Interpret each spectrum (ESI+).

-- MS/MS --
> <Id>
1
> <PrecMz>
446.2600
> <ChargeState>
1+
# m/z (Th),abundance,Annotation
70.065,35,C4H8N+
72.081,71,C4H10N+
74.060,14,C3H8NO+
84.081,14,C5H10N+
86.097,100,C5H12N+
129.103,19,C6H13N2O+
147.113,13,C6H15N2O2+
173.129,11,C8H17N2O2+
186.124,12,C8H16N3O2+
187.108,10,C8H15N2O3+
200.140,11,C9H18N3O2+
201.124,14,C9H17N2O3+
228.135,21,C10H18N3O3+
446.260,11,precursor
Call: C19H36N5O7+; most likely C19H35N5O7 as [M+H]+. No structure assigned. This scan alone may not settle the call. Elutes at 1.5 min.
Candidates for C19H35N5O7 [M+H]+, with the chance of each: 0.08 CC(C)CC(NC(=O)C(CO)NC(=O)C(CCC(N)=O)NC(=O)C(N)C(C)C)C(=O)O (in silico); 0.04 CCC(C)C(NC(=O)C(CO)NC(=O)C(CCC(N)=O)NC(=O)C(N)C(C)C)C(=O)O (in silico); 0.88 none of these

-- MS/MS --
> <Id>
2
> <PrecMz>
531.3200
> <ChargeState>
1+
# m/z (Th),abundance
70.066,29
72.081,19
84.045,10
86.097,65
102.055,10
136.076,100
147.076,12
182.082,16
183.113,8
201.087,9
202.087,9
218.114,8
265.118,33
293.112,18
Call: By mass alone: 147.076 C5H11N2O3+, 136.076 C8H10NO+, 102.055 C4H8NO2+, 86.097 C5H12N+, 84.045 C4H6NO+, 72.081 C4H10N+, 70.066 C4H8N+. Often a marker: 136.076 (tyrosine immonium), 86.097 (leucine or isoleucine immonium), 70.066 (proline immonium); isomers are possible. Elutes at 1.5 min.

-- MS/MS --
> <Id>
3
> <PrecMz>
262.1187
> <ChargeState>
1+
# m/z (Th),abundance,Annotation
70.065,10,C4H8N+
84.081,10,C5H10N+
85.040,13,C3H5N2O+
86.097,22,C5H12N+
104.053,14,
120.081,12,C8H10N+
130.065,20,C9H8N+
132.081,31,C9H10N+
146.060,18,C9H8NO+
159.092,11,C10H11N2+
188.071,100,C11H10NO2+
205.097,29,C11H13N2O2+
216.114,23,C12H14N3O+
244.108,11,C13H14N3O2+
Call: Tentatively Glycyl-tryptophan, NCC(=O)NC(Cc1c[nH]c2ccccc12)C(=O)O or a related isomer (C13H15N3O3, [M+H]+). Class: Carboxylic acids and derivatives. Elutes at 1.5 min.
Candidates for C13H15N3O3 [M+H]+, with the chance of each: 0.65 Glycyl-tryptophan, NCC(=O)NC(Cc1c[nH]c2ccccc12)C(=O)O; 0.35 none of these

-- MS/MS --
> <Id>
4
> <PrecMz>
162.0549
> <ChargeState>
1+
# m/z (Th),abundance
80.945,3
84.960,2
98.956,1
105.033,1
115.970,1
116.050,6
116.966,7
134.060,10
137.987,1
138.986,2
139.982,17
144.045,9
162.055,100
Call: C9H8NO2+; most likely C9H7NO2 as [M+H]+. No structure assigned. Elutes at 1.5 min.

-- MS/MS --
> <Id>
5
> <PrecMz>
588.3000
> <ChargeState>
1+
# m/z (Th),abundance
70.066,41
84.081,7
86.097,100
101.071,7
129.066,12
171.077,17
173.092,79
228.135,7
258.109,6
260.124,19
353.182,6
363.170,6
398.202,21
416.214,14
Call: By mass alone: 173.092 C7H13N2O3+, 171.077 C7H11N2O3+, 129.066 C5H9N2O2+, 101.071 C4H9N2O+, 86.097 C5H12N+, 84.081 C5H10N+, 70.066 C4H8N+. Often a marker: 86.097 (leucine or isoleucine immonium), 70.066 (proline immonium); isomers are possible. Elutes at 1.4 min.

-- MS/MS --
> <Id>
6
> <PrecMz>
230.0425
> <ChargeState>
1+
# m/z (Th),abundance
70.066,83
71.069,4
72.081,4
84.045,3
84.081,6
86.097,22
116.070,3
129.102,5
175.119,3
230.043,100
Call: Probably not a sample metabolite as such: iron adduct ion, FeC9H18OS+. This scan alone may not settle the call. Elutes at 1.5 min.

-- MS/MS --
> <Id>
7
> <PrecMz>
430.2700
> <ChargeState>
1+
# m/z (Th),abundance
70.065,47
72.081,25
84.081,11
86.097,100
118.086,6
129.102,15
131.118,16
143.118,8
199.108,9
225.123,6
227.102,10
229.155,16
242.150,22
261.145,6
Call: Tentative formulas, best first: C24H36N3O4+ 0.63. If right, neutral C24H35N3O4, [M+H]+. Under C24H36N3O4+: fragments: 242.150 C11H20N3O3+, 229.155 C11H21N2O3+, 227.102 C10H15N2O4+, 225.123 C11H17N2O3+, 199.108 C9H15N2O3+, 143.118 C7H15N2O+, 131.118 C6H15N2O+, 129.102 C6H13N2O+, 118.086 C5H12NO2+, 86.097 C5H12N+, 84.081 C5H10N+, 72.081 C4H10N+, 70.065 C4H8N+. Elutes at 1.6 min.

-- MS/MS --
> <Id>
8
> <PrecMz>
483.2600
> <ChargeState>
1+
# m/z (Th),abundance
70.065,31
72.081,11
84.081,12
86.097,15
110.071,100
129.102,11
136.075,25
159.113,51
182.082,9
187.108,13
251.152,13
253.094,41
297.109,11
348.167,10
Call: By mass alone: 159.113 C7H15N2O2+, 129.102 C6H13N2O+, 110.071 C5H8N3+, 86.097 C5H12N+, 84.081 C5H10N+, 72.081 C4H10N+, 70.065 C4H8N+. Often a marker: 110.071 (histidine immonium), 86.097 (leucine or isoleucine immonium), 70.065 (proline immonium); isomers are possible. Tentative formulas, best first: C26H35N4O5+ 0.18. Elutes at 1.5 min.

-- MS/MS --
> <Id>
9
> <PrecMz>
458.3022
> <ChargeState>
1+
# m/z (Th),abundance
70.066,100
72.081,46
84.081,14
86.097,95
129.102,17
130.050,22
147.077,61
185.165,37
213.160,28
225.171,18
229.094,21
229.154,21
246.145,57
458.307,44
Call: By mass alone: 147.077 C5H11N2O3+, 130.050 C5H8NO3+, 129.102 C6H13N2O+, 86.097 C5H12N+, 84.081 C5H10N+, 72.081 C4H10N+, 70.066 C4H8N+. Often a marker: 70.066 (proline immonium); isomers are possible. Tentative formulas, best first: C26H40N3O4+ 0.14. Elutes at 1.5 min.

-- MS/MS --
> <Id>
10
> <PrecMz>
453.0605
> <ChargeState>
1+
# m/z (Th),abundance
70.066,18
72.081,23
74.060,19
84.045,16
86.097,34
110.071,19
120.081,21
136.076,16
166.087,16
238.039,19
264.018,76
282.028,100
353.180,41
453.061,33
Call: By mass alone: 136.076 C8H10NO+, 120.081 C8H10N+, 110.071 C5H8N3+, 86.097 C5H12N+, 84.045 C4H6NO+, 74.060 C3H8NO+, 72.081 C4H10N+, 70.066 C4H8N+. Often a marker: 136.076 (tyrosine immonium), 120.081 (phenylalanine immonium), 110.071 (histidine immonium); isomers are possible. Elutes at 1.6 min.

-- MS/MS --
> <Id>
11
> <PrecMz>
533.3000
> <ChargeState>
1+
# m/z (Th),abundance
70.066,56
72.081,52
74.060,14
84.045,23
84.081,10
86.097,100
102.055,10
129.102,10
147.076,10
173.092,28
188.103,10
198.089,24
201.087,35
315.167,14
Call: By mass alone: 173.092 C7H13N2O3+, 147.076 C5H11N2O3+, 129.102 C6H13N2O+, 102.055 C4H8NO2+, 86.097 C5H12N+, 84.081 C5H10N+, 84.045 C4H6NO+, 74.060 C3H8NO+, 72.081 C4H10N+, 70.066 C4H8N+. Often a marker: 86.097 (leucine or isoleucine immonium), 84.045 (glutamate or glutamine fragment), 70.066 (proline immonium); isomers are possible. Elutes at 1.4 min.

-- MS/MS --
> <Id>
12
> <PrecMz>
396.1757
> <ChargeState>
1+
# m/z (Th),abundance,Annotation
70.066,22,C4H8N+
72.081,19,C4H10N+
74.060,36,C3H8NO+
84.045,25,C4H6NO+
86.097,47,C5H12N+
102.055,20,C4H8NO2+
120.081,43,C8H10N+
136.076,31,C8H10NO+
140.071,50,C7H10NO2+
166.086,34,C9H12NO2+
168.066,31,C8H10NO3+
185.092,22,C8H13N2O3+
203.103,100,C8H15N2O4+
231.097,47,
Call: Tentatively Thr-Glu-Phe, CC(O)C(N)C(=O)NC(CCC(=O)O)C(=O)NC(Cc1ccccc1)C(=O)O or a related isomer (C18H25N3O7, [M+H]+). Class: Carboxylic acids and derivatives. Elutes at 1.6 min.
Candidates for C18H25N3O7 [M+H]+, with the chance of each: 0.68 Thr-Glu-Phe, CC(O)C(N)C(=O)NC(CCC(=O)O)C(=O)NC(Cc1ccccc1)C(=O)O; 0.07 Glu-Thr-Phe, CC(O)C(NC(=O)C(N)CCC(=O)O)C(=O)NC(Cc1ccccc1)C(=O)O; 0.25 none of these

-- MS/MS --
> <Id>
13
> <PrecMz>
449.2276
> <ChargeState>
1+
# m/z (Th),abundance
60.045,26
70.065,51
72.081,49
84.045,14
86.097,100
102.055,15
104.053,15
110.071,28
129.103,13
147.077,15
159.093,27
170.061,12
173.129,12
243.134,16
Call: By mass alone: 173.129 C8H17N2O2+, 147.077 C5H11N2O3+, 129.103 C6H13N2O+, 110.071 C5H8N3+, 102.055 C4H8NO2+, 86.097 C5H12N+, 84.045 C4H6NO+, 72.081 C4H10N+, 70.065 C4H8N+, 60.045 C2H6NO+. Often a marker: 110.071 (histidine immonium), 86.097 (leucine or isoleucine immonium), 70.065 (proline immonium); isomers are possible. Elutes at 1.4 min.

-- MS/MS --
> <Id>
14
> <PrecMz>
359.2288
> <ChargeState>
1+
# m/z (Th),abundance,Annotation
70.065,40,C4H8N+
72.081,41,C4H10N+
83.061,7,C4H7N2+
84.045,12,C4H6NO+
84.081,16,C5H10N+
86.097,100,C5H12N+
118.086,24,C5H12NO2+
129.066,11,C5H9N2O2+
129.102,34,C6H13N2O+
196.144,23,C10H18N3O+
197.129,23,C10H17N2O2+
199.181,19,C11H23N2O+
214.155,10,C10H20N3O2+
341.220,7,C16H29N4O4+
Call: Tentatively Gln-Val-Leu, CC(C)CC(NC(=O)C(NC(=O)C(N)CCC(N)=O)C(C)C)C(=O)O or a related isomer (C16H30N4O5, [M+H]+). Elutes at 1.5 min.
Candidates for C16H30N4O5 [M+H]+, with the chance of each: 0.17 Gln-Val-Leu, CC(C)CC(NC(=O)C(NC(=O)C(N)CCC(N)=O)C(C)C)C(=O)O; 0.10 Gln-Val-Ile, CCC(C)C(NC(=O)C(NC(=O)C(N)CCC(N)=O)C(C)C)C(=O)O; 0.05 Gln-Leu-Val, CC(C)CC(NC(=O)C(N)CCC(N)=O)C(=O)NC(C(=O)O)C(C)C; 0.68 none of these

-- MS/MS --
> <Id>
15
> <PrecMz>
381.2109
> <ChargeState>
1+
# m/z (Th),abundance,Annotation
70.066,31,C4H8N+
72.081,46,C4H10N+
74.060,19,C3H8NO+
84.045,18,C4H6NO+
84.081,28,C5H10N+
86.097,100,C5H12N+
110.071,32,C5H8N3+
120.081,24,C8H10N+
129.102,31,C6H13N2O+
171.077,17,C7H11N2O3+
201.123,26,C9H17N2O3+
217.082,19,C8H13N2O5+
282.142,36,C11H21N3NaO4+
381.211,83,precursor
Call: Tentatively Gln-Val-Leu, CC(C)CC(NC(=O)C(NC(=O)C(N)CCC(N)=O)C(C)C)C(=O)O or a related isomer (C16H30N4O5, [M+Na]+). Another ion of the same compound would help confirm this. Elutes at 1.5 min.

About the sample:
Source: Mus musculus
Instrument: Q Exactive
Method: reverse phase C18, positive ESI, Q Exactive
Extract: methanol-water (1:1)
Material: jejunum
Project: ABX 3D Mouse Plates 1-16
Keywords: 3DMouse
